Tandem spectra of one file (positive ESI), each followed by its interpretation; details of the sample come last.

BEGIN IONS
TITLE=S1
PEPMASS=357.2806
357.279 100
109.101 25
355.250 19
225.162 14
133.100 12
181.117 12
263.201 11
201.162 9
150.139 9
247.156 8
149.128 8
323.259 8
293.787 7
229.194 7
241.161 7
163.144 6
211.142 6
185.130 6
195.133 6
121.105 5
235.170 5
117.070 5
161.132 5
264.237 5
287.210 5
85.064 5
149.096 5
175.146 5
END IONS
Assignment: Tentative composition C24H37O2+. A better scan would help confirm this. Observed at 9.9 min.

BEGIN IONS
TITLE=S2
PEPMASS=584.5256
524.503 100 C33H66NO3+ (C2H4O2 lost)
252.269 54 C17H34N+
525.506 46
270.279 37 C17H36NO+
566.517 29
584.525 24 precursor
567.515 17
271.282 16
564.532 15
506.487 14
253.274 14
272.260 13
264.270 13
255.231 10 C16H31O2+
240.270 10
526.512 9
582.532 9
582.405 8
219.208 8
581.412 8
254.252 7
269.188 7
247.240 6
565.546 6
282.285 6
582.366 6
90.978 5
546.528 5
END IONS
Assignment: The ion is C35H70NO5+. A better scan would help confirm this. Observed at 9.9 min.

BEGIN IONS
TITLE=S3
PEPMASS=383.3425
383.342 100 precursor
187.123 23 C12H15N2+
186.114 4 C12H14N2+•
188.125 3
199.124 3 C13H15N2+
368.316 3
213.139 2 C14H17N2+
185.108 2 C12H13N2+
200.129 1
174.115 1
171.091 1 C11H11N2+
173.108 1
172.094 1
END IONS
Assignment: Tentative composition C26H43N2+. Observed at 9.8 min.

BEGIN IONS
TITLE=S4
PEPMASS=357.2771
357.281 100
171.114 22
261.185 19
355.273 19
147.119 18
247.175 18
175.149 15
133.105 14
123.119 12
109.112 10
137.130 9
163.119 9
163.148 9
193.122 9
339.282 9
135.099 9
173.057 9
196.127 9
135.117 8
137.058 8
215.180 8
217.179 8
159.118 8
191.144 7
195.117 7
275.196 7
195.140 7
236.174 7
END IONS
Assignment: Tentative composition C24H37O2+. A better scan would help confirm this. Observed at 9.9 min.

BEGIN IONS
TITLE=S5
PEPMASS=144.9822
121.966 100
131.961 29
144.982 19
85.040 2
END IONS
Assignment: Tentative composition C2H7ClO3P+. A better scan would help confirm this. Some main peaks are unassigned, so the spectrum may be mixed. Observed at 9.8 min.

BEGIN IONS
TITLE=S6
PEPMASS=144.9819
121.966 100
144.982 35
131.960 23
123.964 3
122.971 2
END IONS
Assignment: Likely inorganic or metal-containing ion. Observed at 9.8 min.

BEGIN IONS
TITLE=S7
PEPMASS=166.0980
166.098 100 precursor
124.088 89 C6H10N3+ (C2H2O lost)
125.072 8
150.054 4
83.059 4
108.056 3
84.043 3
141.073 3
125.142 3
123.066 2
END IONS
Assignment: Likely formula C8H11N3O ([M+H]+, ion C8H12N3O+). Likely class: Organonitrogen compounds. A better scan would help confirm this. Observed at 9.8 min.

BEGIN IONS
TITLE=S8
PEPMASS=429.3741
429.373 100 precursor
165.091 48 C10H13O2+
205.123 11 C13H17O2+
163.113 6
177.091 6 C11H13O2+
164.083 6 C10H12O2+•
191.107 5 C12H15O2+
137.097 4
219.137 4 C14H19O2+
166.095 4
233.152 3
149.096 3 C10H13O+
411.363 2 C29H47O+ (H2O lost)
187.113 2
175.111 2 C12H15O+
427.306 2
201.126 2
275.201 2
121.065 1
135.080 1
359.295 1
192.110 1
303.231 1
317.247 1
247.168 1
401.342 1
95.085 1
85.100 1
END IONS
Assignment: Likely formula C29H48O2 ([M+H]+, ion C29H49O2+). Observed at 9.8 min.
Ranked candidates for C29H48O2 [M+H]+: C=C(C)CCCC(C)CCCC(C)CCCC1(C)CCc2c(C)c(O)c(C)c(C)c2O1 30%; C=C(C)C(CCC(C)CCCC(C)C)CCC1(C)CCc2c(C)c(O)c(C)c(C)c2O1 3%; none of these 67%

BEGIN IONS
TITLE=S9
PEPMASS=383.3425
383.343 100 precursor
187.123 33 C12H15N2+
200.129 4
186.114 3 C12H14N2+•
368.318 3
172.100 3
188.126 3
199.122 3 C13H15N2+
173.107 3 C11H13N2+
213.139 2 C14H17N2+
369.322 2
174.114 2
185.108 2
189.130 1
211.123 1
326.275 1
381.322 1
201.135 1
87.044 1
END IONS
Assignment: Tentative composition C26H43N2+. Observed at 9.8 min.

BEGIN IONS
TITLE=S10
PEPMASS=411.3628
411.363 100 precursor
83.085 17 C6H11+
97.065 6 C6H9O+
109.063 6
139.146 3
97.099 3
81.070 2 C6H9+
83.048 2
109.100 1 C8H13+
123.078 1
163.112 1 C11H15O+
79.055 1
119.093 1
394.416 1
273.214 1
327.270 1
165.089 1
394.355 1
121.101 1 C9H13+
271.200 1
409.387 1
199.144 1
86.097 1
191.178 1
409.344 1
205.205 1
82.073 1
170.090 1
END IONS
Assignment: Tentative composition C29H47O+. A better scan would help confirm this. Observed at 9.8 min.
Ranked candidates for C29H46O [M+H]+: Stigmasta-4,22-dien-3-one, CCC(C=CC(C)C1CCC2C3CCC4=CC(=O)CCC4(C)C3CCC12C)C(C)C 11%; CC(C)=C(C)CCC(C)C1CCC2C3C(C)CC4=CC(=O)CCC4(C)C3CCC12C 7%; C=C(CCC(C)C1CCC2C3CCC4=CC(=O)CCC4(C)C3CCC12C)C(C)(C)C 3%; CCC(=CCC(C)C)C(C)C1CCC2C3CCC4=CC(=O)CCC4(C)C3CCC12C 3%; none of these 76%

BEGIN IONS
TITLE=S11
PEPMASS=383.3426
383.343 100 precursor
187.123 21 C12H15N2+
186.116 4
188.127 3
368.319 2
185.108 2
200.130 2
213.135 1
381.334 1
199.126 1
172.098 1
173.108 1
171.091 1
END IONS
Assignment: Tentative composition C26H43N2+. A better scan would help confirm this. Observed at 9.8 min.

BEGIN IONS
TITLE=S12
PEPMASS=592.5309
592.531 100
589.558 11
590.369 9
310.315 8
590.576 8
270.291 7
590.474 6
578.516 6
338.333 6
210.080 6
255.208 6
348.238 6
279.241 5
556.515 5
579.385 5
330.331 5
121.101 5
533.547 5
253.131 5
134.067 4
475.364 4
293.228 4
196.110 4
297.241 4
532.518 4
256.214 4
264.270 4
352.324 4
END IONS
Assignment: Tentative composition C37H70NO4+. A better scan would help confirm this. Observed at 9.8 min.

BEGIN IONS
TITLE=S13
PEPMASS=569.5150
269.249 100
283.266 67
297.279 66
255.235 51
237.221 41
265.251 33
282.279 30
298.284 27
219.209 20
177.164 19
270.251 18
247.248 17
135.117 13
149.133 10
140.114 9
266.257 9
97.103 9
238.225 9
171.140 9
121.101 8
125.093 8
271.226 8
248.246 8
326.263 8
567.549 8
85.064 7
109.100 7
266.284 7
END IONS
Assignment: The ion is C35H69O5+. A better scan would help confirm this. Observed at 9.9 min.

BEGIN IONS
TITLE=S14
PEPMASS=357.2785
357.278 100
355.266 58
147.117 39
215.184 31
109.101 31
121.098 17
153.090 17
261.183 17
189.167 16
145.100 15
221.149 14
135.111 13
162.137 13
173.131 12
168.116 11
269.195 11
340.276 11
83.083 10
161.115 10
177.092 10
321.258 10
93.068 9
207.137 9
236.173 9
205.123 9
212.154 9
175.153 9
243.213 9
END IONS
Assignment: Tentative composition C24H37O2+. Observed at 9.9 min.

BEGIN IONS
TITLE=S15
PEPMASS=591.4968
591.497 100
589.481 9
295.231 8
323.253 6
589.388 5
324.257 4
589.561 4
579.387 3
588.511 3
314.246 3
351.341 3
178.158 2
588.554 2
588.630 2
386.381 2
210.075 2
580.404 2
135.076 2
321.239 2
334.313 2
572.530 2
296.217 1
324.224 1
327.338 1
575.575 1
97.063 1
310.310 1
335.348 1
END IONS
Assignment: The ion is C35H68NaO5+. Another ion of the same compound would help confirm this. Observed at 9.8 min.

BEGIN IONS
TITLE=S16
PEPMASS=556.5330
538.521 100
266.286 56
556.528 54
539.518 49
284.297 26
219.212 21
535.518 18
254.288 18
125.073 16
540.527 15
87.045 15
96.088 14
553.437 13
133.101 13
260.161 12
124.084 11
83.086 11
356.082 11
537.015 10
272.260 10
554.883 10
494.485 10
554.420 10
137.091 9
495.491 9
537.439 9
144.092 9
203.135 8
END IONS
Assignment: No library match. No formula scored well. Precursor loses H2O to 538.521. By mass alone: 83.086 C6H11+. Observed at 9.9 min.

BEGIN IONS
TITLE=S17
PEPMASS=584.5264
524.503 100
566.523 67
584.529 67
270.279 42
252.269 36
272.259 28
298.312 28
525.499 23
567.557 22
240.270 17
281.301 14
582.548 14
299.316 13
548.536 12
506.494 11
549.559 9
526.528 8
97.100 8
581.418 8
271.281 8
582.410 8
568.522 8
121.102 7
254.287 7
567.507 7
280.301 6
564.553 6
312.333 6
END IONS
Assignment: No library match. No formula scored well. By mass alone: 97.100 C7H13+. Observed at 9.9 min.

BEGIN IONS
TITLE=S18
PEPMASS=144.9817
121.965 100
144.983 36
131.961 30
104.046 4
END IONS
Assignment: Tentative composition C2H7ClO3P+. A better scan would help confirm this. Some main peaks are unassigned, so the spectrum may be mixed. Observed at 9.8 min.

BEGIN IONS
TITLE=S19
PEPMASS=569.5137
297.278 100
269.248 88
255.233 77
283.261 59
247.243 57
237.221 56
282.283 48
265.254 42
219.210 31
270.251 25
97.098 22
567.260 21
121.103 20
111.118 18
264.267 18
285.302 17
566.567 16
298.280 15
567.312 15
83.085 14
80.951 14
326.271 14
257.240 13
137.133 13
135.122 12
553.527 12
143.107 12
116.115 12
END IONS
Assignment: The ion is C35H69O5+. Observed at 9.9 min.

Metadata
Organism or sample type: Homo sapiens
Instrument: maXis impact HD
Method: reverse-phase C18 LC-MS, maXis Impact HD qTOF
Material: stool (fecal swab)
Extract: 90% ethanol-water
Study: American Gut Phase 1 - Metabolomics
Repository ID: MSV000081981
